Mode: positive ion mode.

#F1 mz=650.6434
- TALL: 632.634 [C42H82NO2+]
- MEDIUM: 266.284 [C18H36N+] / 268.300 [C18H38N+] / 284.295 [C18H38NO+]
- SHORT: 302.305 [C18H40NO2+] / 614.623 [C42H80NO+]
Annotation?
Tentatively the lipid Cer 42:1;O2 (C42H83NO3, [M+H]+). RT = 3859 s

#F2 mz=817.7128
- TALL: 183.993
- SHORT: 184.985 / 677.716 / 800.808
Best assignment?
Ion formula probably C47H98N2O6P+. A better scan would help confirm this. RT = 3915 s

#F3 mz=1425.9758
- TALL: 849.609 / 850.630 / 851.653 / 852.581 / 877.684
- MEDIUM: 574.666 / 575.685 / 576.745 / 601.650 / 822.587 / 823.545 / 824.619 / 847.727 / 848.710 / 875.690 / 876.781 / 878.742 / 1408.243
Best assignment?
Ion formula probably C79H143O17P2+. This ion alone may not settle the call. Some main peaks are unassigned, so the spectrum may be mixed. RT = 3898 s

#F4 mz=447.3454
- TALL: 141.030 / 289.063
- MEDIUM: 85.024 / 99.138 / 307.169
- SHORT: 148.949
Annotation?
Ion formula probably C28H47O4+. A better scan would help confirm this. Some main peaks are unassigned, so the spectrum may be mixed. RT = 3889 s

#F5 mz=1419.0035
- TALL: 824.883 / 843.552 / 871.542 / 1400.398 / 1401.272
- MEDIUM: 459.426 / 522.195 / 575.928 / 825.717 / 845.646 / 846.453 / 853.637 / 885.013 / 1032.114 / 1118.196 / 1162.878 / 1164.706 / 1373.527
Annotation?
Ion formula probably C77H146NO17P2+. Some main peaks are unassigned, so the spectrum may be mixed. RT = 3923 s

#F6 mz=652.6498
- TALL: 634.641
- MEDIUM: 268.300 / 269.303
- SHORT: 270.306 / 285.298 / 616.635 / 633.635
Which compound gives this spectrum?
Ion formula C42H84NO3+; adduct and structure open. What was isolated is the M+2 isotope of that ion. RT = 3871 s

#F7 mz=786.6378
- TALL: 392.363
- MEDIUM: 364.325 / 395.394 / 420.391 / 474.465 [C32H60NO+] / 768.711
- SHORT: 184.040 [C11H6NO2+] / 367.390 / 423.446 / 448.437 / 645.730
Which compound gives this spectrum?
Tentatively the lipid PE O-40:2 (C45H88NO7P, [M+H]+). A better scan would help confirm this. RT = 3896 s

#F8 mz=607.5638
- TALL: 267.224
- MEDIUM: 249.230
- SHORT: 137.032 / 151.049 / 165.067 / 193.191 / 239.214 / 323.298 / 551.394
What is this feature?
Ion formula C39H75O4+; adduct and structure open. A better scan would help confirm this. RT = 3907 s

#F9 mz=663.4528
- TALL: 495.265 [C30H40O4P+]
- MEDIUM: 439.203 [C26H32O4P+] / 551.328 [C34H48O4P+]
- SHORT: 383.140 [C22H24O4P+]
What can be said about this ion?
Likely Tris(2,4-di-tert-butylphenyl)phosphate, CC(C)(C)c1ccc(OP(=O)(Oc2ccc(C(C)(C)C)cc2C(C)(C)C)Oc2ccc(C(C)(C)C)cc2C(C)(C)C)c(C(C)(C)C)c1 or a close isomer (C42H63O4P, [M+H]+). Likely class: Organic phosphoric acids and derivatives. RT = 3885 s.
Candidates for C42H63O4P [M+H]+, with the chance of each: Tris(2,4-di-tert-butylphenyl)phosphate, CC(C)(C)c1ccc(OP(=O)(Oc2ccc(C(C)(C)C)cc2C(C)(C)C)Oc2ccc(C(C)(C)C)cc2C(C)(C)C)c(C(C)(C)C)c1 (43%); tris(3,5-ditert-butylphenyl) phosphate, CC(C)(C)c1cc(OP(=O)(Oc2cc(C(C)(C)C)cc(C(C)(C)C)c2)Oc2cc(C(C)(C)C)cc(C(C)(C)C)c2)cc(C(C)(C)C)c1 (3%); none of these (54%)

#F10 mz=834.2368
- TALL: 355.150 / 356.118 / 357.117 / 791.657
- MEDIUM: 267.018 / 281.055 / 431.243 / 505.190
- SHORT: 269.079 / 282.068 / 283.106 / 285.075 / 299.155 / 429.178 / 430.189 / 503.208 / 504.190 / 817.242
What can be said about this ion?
Reads as siloxane background ion. A better scan would help confirm this. RT = 3908 s

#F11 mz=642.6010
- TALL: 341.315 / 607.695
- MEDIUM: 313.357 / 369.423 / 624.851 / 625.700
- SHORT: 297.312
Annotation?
Ion formula probably C39H80NO5+. Some main peaks are unassigned, so the spectrum may be mixed. RT = 3909 s

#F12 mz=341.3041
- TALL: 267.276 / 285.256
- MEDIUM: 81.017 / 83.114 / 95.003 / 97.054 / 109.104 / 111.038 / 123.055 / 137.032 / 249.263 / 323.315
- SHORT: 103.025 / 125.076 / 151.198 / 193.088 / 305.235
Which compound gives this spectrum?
Ion formula probably C21H41O3+. Some main peaks are unassigned, so the spectrum may be mixed. RT = 3918 s

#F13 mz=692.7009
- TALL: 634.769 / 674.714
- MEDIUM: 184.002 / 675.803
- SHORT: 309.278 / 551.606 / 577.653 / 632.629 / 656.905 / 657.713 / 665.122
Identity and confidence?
Reads as inorganic or metal-containing ion. RT = 3928 s

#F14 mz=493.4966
- TALL: 493.498 [precursor]
- MEDIUM: 439.451 [C29H59O2+]
- SHORT: 95.085 [C7H11+] / 97.101 [C7H13+] / 109.101 [C8H13+] / 111.117 [C8H15+] / 123.117 [C9H15+] / 125.096 [C8H13O+] / 135.117 [C10H15+] / 137.132 [C10H17+] / 139.112 [C9H15O+] / 149.132 [C11H17+] / 153.127 [C10H17O+] / 163.148 [C12H19+] / 167.143 [C11H19O+] / 177.164 [C13H21+] / 181.159 [C12H21O+] / 419.425 [C29H55O+]
Identity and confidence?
Ion formula probably C33H65O2+. A better scan would help confirm this. RT = 3890 s

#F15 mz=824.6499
- TALL: 146.982 [C2H5NaO4P+] / 184.073 / 619.602 [C41H79O3+] / 765.575 [C43H83NaO7P+]
- MEDIUM: 641.584
- SHORT: 97.101 [C7H13+] / 120.966 / 164.008 [C2H8NNaO4P+] / 661.612 [C43H81O4+] / 683.595 / 824.652 [precursor]
Best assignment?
Ion formula probably C46H92NNaO7P+. Likely class: Glycerophospholipids. RT = 3877 s

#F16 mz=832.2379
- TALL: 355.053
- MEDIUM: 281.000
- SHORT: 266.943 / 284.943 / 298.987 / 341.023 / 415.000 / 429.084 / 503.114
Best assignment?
Reads as siloxane background ion. A better scan would help confirm this. RT = 3907 s

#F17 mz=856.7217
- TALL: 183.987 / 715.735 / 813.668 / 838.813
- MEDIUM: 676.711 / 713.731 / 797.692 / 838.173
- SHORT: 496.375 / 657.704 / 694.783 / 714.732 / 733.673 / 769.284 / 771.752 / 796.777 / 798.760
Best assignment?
Ion formula probably C50H98NO9+. A better scan would help confirm this. RT = 3861 s

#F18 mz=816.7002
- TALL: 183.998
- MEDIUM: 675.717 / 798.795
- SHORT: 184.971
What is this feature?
Ion formula probably C47H96N2O6P+. What was isolated is the M+1 isotope of that ion. RT = 3889 s

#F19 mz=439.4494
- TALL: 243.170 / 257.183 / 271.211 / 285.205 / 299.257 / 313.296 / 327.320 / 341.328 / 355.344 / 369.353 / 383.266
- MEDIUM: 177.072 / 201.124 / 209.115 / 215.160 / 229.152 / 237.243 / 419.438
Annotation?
Ion formula C29H59O2+; adduct and structure open. A better scan would help confirm this. Some main peaks are unassigned, so the spectrum may be mixed. RT = 3891 s

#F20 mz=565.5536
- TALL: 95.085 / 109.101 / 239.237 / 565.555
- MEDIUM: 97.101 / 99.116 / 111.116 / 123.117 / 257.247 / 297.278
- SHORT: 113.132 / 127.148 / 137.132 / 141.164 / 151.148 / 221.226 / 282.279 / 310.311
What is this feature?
Candidate ion formulas, none certain: C37H73O3+ (88% of fragment height). The first would be C37H72O3 as [M+H]+. If C37H73O3+: fragment formulas: 297.278 C19H37O2+, 257.247 C16H33O2+, 239.237 C16H31O+, 221.226 C16H29+, 151.148 C11H19+, 141.164 C10H21+, 137.132 C10H17+, 127.148 C9H19+, 123.117 C9H15+, 113.132 C8H17+, 111.116 C8H15+, 109.101 C8H13+, 99.116 C7H15+, 97.101 C7H13+, 95.085 C7H11+. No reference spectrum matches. RT = 3908 s

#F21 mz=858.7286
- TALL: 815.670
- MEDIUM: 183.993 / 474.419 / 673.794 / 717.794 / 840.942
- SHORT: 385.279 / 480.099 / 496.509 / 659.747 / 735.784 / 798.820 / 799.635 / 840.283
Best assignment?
Ion formula probably C50H98NO9+. What was isolated is the M+2 isotope of that ion. RT = 3868 s

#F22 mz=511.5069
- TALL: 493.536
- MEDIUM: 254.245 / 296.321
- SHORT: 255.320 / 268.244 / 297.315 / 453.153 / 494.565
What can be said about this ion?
Ion formula C33H67O3+; adduct and structure open. A better scan would help confirm this. RT = 3897 s

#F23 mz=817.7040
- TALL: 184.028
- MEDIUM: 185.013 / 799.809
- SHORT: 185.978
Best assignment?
Ion formula probably C47H96N2O6P+. What was isolated is the M+2 isotope of that ion. RT = 3851 s

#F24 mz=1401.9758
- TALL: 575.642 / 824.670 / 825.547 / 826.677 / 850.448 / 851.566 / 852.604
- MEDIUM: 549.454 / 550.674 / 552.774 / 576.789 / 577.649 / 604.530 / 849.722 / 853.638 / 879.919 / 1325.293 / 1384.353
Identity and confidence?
Ion formula probably C77H143O17P2+. This ion alone may not settle the call. Some main peaks are unassigned, so the spectrum may be mixed. RT = 3926 s

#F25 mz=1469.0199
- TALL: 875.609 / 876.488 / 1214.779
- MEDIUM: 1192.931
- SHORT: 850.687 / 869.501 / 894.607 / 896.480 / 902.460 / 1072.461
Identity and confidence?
Ion formula probably C81H148NO17P2+. A better scan would help confirm this. Some main peaks are unassigned, so the spectrum may be mixed. RT = 3922 s

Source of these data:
Species: Homo sapiens
MS platform: LTQ Orbitrap Velos
Preparation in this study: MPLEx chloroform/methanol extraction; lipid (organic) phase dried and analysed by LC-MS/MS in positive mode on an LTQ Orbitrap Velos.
Run details: time: 3 hours; treatment: MERS-CoV delta35 mutant infection; method: lipidomics, positive mode; material: Calu-3 2B4 cells
Dataset: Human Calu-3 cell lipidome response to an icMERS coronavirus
